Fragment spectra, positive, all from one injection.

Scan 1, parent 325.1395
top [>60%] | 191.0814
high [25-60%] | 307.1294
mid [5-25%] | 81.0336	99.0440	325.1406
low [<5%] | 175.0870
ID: [M+H]+ of C15H20N2O6, probably Quinoxalinedione + 2Methyl +, Cc1cc2[nH]c(=O)c(=O)n(CC(O)C(O)C(O)CO)c2cc1C. Class: Diazanaphthalenes. RT 225 s.
Assigned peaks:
  81.0336 C5H5O+
  99.0440 C5H7O2+
  175.0870 C10H11N2O+
  191.0814 C10H11N2O2+
  307.1294 C15H19N2O5+ loss of H2O
  325.1406 C15H21N2O6+ (precursor)
Ranked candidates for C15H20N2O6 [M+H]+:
  Quinoxalinedione + 2Methyl +, Cc1cc2[nH]c(=O)c(=O)n(CC(O)C(O)C(O)CO)c2cc1C: 0.83
  something else: 0.17

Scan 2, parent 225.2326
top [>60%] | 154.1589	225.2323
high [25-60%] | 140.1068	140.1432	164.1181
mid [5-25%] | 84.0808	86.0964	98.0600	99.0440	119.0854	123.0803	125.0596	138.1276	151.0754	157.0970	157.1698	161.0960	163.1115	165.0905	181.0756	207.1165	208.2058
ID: Likely formula C14H28N2 ([M+H]+, ion C14H29N2+). RT 226 s.

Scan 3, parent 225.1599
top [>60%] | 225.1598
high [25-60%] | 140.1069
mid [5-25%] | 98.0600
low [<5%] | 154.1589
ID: Likely formula C12H20N2O2 ([M+H]+, ion C12H21N2O2+). RT 228 s.
Assigned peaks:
  98.0600 C5H8NO+
  140.1069 C8H14NO+ loss of C4H7NO
  154.1589 C10H20N+ loss of C2HNO2
  225.1598 C12H21N2O2+ (precursor)
Ranked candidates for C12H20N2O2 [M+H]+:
  1-[4-(2-oxopyrrolidin-1-yl)butyl]pyrrolidin-2-one, O=C1CCCN1CCCCN1CCCC1=O: 0.11
  N-[4-[[(E)-but-2-enoyl]amino]butyl]but-2-enamide, CC=CC(=O)NCCCCNC(=O)C=CC: 0.06
  something else: 0.83

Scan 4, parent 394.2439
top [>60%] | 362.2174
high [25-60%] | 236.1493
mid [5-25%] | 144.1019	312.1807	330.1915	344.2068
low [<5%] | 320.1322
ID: Likely formula C18H35NO8 ([M+H]+, ion C18H36NO8+). RT 230 s.
Assigned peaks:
  144.1019 C7H14NO2+
  236.1493 C10H22NO5+
  312.1807 C16H26NO5+ loss of C2H10O3
  330.1915 C16H28NO6+ loss of C2H8O2
  344.2068 C17H30NO6+ loss of CH6O2
  362.2174 C17H32NO7+ loss of CH4O

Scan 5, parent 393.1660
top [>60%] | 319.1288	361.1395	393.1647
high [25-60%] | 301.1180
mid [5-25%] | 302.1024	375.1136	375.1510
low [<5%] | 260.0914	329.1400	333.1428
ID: Tentative composition C19H25N2O7+. RT 230 s.
Assigned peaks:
  260.0914 C14H14NO4+
  301.1180 C16H17N2O4+ loss of C3H8O3
  302.1024 C16H16NO5+ loss of C3H9NO2
  319.1288 C16H19N2O5+ loss of C3H6O2
  361.1395 C18H21N2O6+ loss of CH4O
  393.1647 C19H25N2O7+ (precursor)

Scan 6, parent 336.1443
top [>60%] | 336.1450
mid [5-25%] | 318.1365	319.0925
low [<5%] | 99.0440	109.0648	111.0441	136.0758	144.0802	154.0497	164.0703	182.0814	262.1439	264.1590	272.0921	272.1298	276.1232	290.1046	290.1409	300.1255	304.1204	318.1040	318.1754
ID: Losses from the precursor: C2H4O2 to 276.1232, C2H2O3 to 262.1439. Small ions: 154.0497 C7H8NO3+, 144.0802 C10H10N+, 136.0758 C8H10NO+, 111.0441 C6H7O2+, 109.0648 C7H9O+, 99.0440 C5H7O2+. RT 231 s.

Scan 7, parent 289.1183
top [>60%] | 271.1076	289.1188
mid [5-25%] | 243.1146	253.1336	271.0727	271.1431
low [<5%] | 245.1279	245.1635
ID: Likely formula C15H16N2O4 ([M+H]+, ion C15H17N2O4+). RT 231 s.
Assigned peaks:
  245.1279 C14H17N2O2+ loss of CO2
  271.1076 C15H15N2O3+ loss of H2O
  289.1188 C15H17N2O4+ (precursor)

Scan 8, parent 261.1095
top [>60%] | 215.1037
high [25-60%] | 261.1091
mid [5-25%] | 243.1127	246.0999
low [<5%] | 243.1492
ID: Losses from the precursor: CH2O2 to 215.1037. RT 232 s.

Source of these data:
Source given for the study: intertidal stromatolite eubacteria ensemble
Instrument: Q Exactive
Preparation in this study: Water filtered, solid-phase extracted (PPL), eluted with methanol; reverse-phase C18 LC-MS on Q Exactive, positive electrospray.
Site: S8
Method: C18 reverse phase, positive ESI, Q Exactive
Material: pool water (dissolved organic matter)
Setting: stromatolite barrage pool
Extract: methanol (100%)
Title: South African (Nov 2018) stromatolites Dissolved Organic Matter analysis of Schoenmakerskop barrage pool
